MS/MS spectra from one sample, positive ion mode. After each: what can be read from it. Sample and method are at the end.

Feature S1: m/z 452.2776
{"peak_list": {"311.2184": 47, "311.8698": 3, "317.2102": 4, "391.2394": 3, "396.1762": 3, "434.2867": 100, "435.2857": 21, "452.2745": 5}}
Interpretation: Ion formula probably C21H43NO7P+. This scan alone may not settle the call. Much of the strong signal is not assigned to this ion. Retention 1015 s.

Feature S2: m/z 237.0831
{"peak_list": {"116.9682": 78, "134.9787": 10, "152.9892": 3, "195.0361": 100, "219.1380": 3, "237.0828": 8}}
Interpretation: Probably not a sample metabolite as such: calcium adduct ion, CaC8H21O3S+. (p = 0.93). Retention 1043 s.

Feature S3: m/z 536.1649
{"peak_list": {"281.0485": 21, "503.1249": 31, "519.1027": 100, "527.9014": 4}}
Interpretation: Likely siloxane background ion. This scan alone may not settle the call. (p = 0.93). Retention 996 s.

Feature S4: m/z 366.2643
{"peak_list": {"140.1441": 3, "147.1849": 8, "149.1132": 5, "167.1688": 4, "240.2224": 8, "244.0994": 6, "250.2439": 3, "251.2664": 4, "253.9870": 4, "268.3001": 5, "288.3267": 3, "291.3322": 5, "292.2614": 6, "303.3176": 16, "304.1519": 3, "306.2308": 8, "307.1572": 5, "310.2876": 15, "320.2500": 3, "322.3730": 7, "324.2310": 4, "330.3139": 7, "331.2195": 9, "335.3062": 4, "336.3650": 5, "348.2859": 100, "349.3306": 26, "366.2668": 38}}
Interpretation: Ion formula probably C21H36NO4+. This scan alone may not settle the call. Much of the strong signal is not assigned to this ion. Retention 1049 s.

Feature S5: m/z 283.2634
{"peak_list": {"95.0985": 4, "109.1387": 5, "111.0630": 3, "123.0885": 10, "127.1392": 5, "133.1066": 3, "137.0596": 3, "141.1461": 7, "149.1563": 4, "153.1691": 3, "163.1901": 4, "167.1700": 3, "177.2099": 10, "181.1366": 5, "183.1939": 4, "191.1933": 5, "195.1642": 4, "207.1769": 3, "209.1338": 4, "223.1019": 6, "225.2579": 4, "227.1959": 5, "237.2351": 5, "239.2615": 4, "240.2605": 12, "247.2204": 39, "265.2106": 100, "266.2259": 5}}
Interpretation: Ion formula probably C18H35O2+. Much of the strong signal is not assigned to this ion. Retention 1075 s.

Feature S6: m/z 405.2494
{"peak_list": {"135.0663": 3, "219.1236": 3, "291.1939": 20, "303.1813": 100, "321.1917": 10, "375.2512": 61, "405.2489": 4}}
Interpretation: Formula candidates: C21H33N4O4+ (100% of fragment height). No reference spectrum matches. Retention 1000 s.

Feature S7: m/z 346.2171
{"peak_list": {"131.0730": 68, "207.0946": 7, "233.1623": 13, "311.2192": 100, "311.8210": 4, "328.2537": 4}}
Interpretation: Ion formula probably C24H28NO+. This scan alone may not settle the call. Much of the strong signal is not assigned to this ion. Retention 1054 s.

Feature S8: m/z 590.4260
{"peak_list": {"121.0647": [27, "C8H9O+"], "131.0701": [5, "C6H11O3+"], "133.0858": 100, "147.0802": [12, "C10H11O+"], "149.0957": [5, "C10H13O+"], "163.1116": 3, "165.0907": [32, "C10H13O2+"], "167.1064": 2, "175.0963": 2, "177.1118": 25, "191.1061": [5, "C12H15O2+"], "193.1212": 3, "209.1168": [13, "C12H17O3+"], "211.1327": 3, "221.1382": 3, "247.2052": [43, "C17H27O+"], "273.2206": [5, "C19H29O+"], "289.2521": 3, "291.2316": [79, "C19H31O2+"], "335.2571": 6, "359.2052": 2, "447.2588": [5, "C22H39O9+"], "503.2110": 7, "573.3983": 2}}
Interpretation: Tentatively CCCCCCCCCc1ccc(OCCOCCOCCOCCOCCOCCOCCOCCO)cc1 or a related isomer (C31H56O9, [M+NH4]+). (p = 0.52). Retention 1017 s.
Structure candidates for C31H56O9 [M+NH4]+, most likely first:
CCCCCCCCCc1ccc(OCCOCCOCCOCCOCCOCCOCCOCCO)cc1 0.29
CCCCCCC(C)(C)c1ccc(OCCOCCOCCOCCOCCOCCOCCOCCO)cc1 0.06
CCC(C)CCC(CC)c1ccc(OCCOCCOCCOCCOCCOCCOCCOCCO)cc1 0.04
CCCCC(CCCC)c1ccc(OCCOCCOCCOCCOCCOCCOCCOCCO)cc1 0.04
CCCCCC(C)(CC)c1ccc(OCCOCCOCCOCCOCCOCCOCCOCCO)cc1 0.03
something else 0.54

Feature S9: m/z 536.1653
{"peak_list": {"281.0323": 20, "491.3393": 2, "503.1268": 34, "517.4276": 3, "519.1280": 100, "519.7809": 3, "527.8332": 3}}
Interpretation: Likely siloxane background ion. This scan alone may not settle the call. (p = 0.93). Retention 1074 s.

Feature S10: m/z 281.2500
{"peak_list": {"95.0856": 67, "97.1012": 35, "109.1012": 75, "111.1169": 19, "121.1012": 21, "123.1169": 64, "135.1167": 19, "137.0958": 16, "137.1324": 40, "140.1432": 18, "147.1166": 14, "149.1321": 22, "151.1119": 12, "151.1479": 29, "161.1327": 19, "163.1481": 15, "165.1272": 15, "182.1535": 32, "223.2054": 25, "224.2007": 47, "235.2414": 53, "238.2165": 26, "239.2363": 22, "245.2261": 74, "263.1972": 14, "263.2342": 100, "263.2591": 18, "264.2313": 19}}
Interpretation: No formula scored well. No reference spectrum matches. Retention 1065 s.

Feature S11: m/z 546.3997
{"peak_list": {"93.0700": [5, "C7H9+"], "109.1014": 3, "110.0213": 3, "119.0494": 3, "120.9660": 16, "121.0648": [84, "C8H9O+"], "121.1003": 3, "133.0859": 100, "135.0803": [7, "C9H11O+"], "135.1171": 3, "147.0804": [27, "C10H11O+"], "149.0958": [9, "C10H13O+"], "163.1117": [9, "C11H15O+"], "165.0909": [49, "C10H13O2+"], "167.9797": 5, "177.1121": 14, "177.1269": 3, "184.0731": [11, "C9H12O4+•"], "195.0029": 3, "207.9978": 32, "209.1169": [11, "C12H17O3+"], "247.2054": [90, "C17H27O+"], "273.2218": 3, "291.2317": [69, "C19H31O2+"], "339.2893": [27, "C21H39O3+"], "441.2396": 3, "459.2482": 9, "485.2057": 3}}
Interpretation: Tentatively CCCCCCCCCc1ccc(OCCOCCOCCOCCOCCOCCOCCO)cc1 or a related isomer (C29H52O8, [M+NH4]+). (p = 0.51). Retention 1038 s.
Structure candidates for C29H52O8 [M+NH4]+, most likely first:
CCCCCCCCCc1ccc(OCCOCCOCCOCCOCCOCCOCCO)cc1 0.18
CCCCCCC(C)(C)c1ccc(OCCOCCOCCOCCOCCOCCOCCO)cc1 0.17
something else 0.65

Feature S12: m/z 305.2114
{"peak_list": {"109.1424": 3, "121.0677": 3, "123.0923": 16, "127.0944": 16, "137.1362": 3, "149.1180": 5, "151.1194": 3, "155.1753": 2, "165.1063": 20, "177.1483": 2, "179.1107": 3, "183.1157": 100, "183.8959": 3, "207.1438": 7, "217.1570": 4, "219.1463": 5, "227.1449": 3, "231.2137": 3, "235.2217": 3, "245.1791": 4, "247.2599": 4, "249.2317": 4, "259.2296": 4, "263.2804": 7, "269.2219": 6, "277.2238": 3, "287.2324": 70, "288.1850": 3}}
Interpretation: Composition C19H29O3+; not identified further. This scan alone may not settle the call. Much of the strong signal is not assigned to this ion. Retention 1046 s.

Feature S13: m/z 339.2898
{"peak_list": {"93.0699": [12, "C7H9+"], "95.0856": [55, "C7H11+"], "97.1012": [36, "C7H13+"], "107.0855": [14, "C8H11+"], "109.1012": [50, "C8H13+"], "111.0804": [13, "C7H11O+"], "111.1168": [17, "C8H15+"], "121.1011": [43, "C9H13+"], "123.1168": [31, "C9H15+"], "125.0961": [7, "C8H13O+"], "135.0802": [9, "C9H11O+"], "135.1166": [30, "C10H15+"], "137.0960": [10, "C9H13O+"], "137.1322": [14, "C10H17+"], "139.1117": [12, "C9H15O+"], "149.0595": 27, "149.0959": [12, "C10H13O+"], "149.1322": [26, "C11H17+"], "151.1479": [21, "C11H19+"], "163.1479": [14, "C12H19+"], "191.1791": [11, "C14H23+"], "217.1219": 20, "227.0828": 28, "265.2526": [9, "C18H33O+ (loss of C3H6O2)"], "283.1456": 74, "321.1872": 9, "321.2786": [34, "C21H37O2+ (loss of H2O)"], "339.2885": [100, "precursor"]}}
Interpretation: Composition C21H39O3+; not identified further. (p = 1.00). Retention 1047 s.

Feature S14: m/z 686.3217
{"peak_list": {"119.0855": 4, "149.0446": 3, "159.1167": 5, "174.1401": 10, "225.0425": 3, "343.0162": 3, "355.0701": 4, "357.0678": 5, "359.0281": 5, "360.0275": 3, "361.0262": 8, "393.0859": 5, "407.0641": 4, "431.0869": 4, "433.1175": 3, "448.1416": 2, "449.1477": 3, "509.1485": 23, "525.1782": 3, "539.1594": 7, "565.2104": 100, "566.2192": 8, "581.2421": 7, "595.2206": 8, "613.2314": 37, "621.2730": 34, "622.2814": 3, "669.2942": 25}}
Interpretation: Losses from the precursor: NH3 to 669.2942. No formula scored well. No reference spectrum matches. Retention 1051 s.

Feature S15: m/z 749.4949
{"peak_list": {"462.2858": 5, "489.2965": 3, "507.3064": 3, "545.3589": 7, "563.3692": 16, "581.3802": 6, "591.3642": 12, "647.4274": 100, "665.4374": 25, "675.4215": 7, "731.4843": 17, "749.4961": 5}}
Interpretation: Losses from the precursor: H2O to 731.4843. Formula candidates: C39H74O11P+ (98% of fragment height); C41H69N2O10+ (100% of fragment height). If right, neutral C39H73O11P, [M+H]+. If C39H74O11P+: fragments: 731.4843 C39H72O10P+, 675.4215 C35H64O10P+, 665.4374 C34H66O10P+, 647.4274 C34H64O9P+, 591.3642 C30H56O9P+, 581.3802 C29H58O9P+, 563.3692 C29H56O8P+, 545.3589 C29H54O7P+. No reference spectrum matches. Retention 1003 s.

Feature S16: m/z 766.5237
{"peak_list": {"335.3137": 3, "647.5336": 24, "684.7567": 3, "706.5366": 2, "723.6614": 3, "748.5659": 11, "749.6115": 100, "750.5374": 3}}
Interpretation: Composition C39H76NO13+; not identified further. This scan alone may not settle the call. Much of the strong signal is not assigned to this ion. Retention 1028 s.

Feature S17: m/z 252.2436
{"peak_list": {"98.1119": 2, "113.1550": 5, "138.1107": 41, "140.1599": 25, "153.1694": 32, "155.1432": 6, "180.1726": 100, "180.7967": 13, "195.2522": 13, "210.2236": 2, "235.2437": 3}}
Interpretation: Composition C15H30N3+; not identified further. This scan alone may not settle the call. Much of the strong signal is not assigned to this ion. Retention 1055 s.

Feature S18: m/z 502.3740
{"peak_list": {"100.1121": 4, "119.0856": 4, "120.9662": 9, "121.0648": [55, "C8H9O+"], "133.0860": 100, "147.0804": [15, "C10H11O+"], "149.0959": [4, "C10H13O+"], "163.1116": 3, "164.0081": 11, "165.0909": [72, "C10H13O2+"], "167.1065": 3, "177.1120": 26, "191.1065": 4, "203.1791": 3, "209.1170": [30, "C12H17O3+"], "247.2055": [45, "C17H27O+"], "271.1539": [9, "C14H23O5+"], "273.2221": 4, "291.2318": 80, "315.1807": [8, "C16H27O6+"], "335.2578": 5, "339.2535": [7, "C20H35O4+"], "359.2064": [47, "C18H31O7+"], "361.2728": 22, "413.2071": 4, "443.2534": 3, "459.2047": 4, "485.3470": [8, "C27H49O7+ (loss of NH3)"]}}
Interpretation: Tentatively CCCCCCCCCc1ccc(OCCOCCOCCOCCOCCOCCO)cc1 or a related isomer (C27H48O7, [M+NH4]+). (p = 0.51). Retention 1061 s.
Structure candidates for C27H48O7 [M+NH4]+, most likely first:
CCCCCCCCCc1ccc(OCCOCCOCCOCCOCCOCCO)cc1 0.34
CCCCCCC(C)(C)c1ccc(OCCOCCOCCOCCOCCOCCO)cc1 0.29
CCC(C)CCC(CC)c1ccc(OCCOCCOCCOCCOCCOCCO)cc1 0.04
something else 0.33

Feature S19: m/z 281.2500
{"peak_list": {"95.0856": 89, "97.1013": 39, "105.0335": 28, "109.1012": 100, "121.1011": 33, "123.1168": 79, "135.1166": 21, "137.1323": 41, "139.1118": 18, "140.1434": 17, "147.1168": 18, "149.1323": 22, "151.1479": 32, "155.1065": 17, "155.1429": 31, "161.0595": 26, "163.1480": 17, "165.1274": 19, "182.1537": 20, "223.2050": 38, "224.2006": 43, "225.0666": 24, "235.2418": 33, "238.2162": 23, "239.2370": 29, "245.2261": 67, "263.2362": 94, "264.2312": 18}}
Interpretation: No formula scored well. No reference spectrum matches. Retention 993 s.

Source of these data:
Organism or sample type: Homo sapiens
Acquired on: LTQ Orbitrap Velos
Study design: Primary human airway epithelial cells were infected with icMERS-CoV or mock-infected and collected over a time course (0 to 48 h) for lipidomics. The design allows comparison of infected versus mock cells at matched time points.
Sample: extract: MPLEx chloroform/methanol, organic phase; method: lipidomics, positive mode, LTQ Orbitrap Velos, HSS T3 column; treatment: mock infection; material: primary human airway epithelial cells; time: 36 h
Study: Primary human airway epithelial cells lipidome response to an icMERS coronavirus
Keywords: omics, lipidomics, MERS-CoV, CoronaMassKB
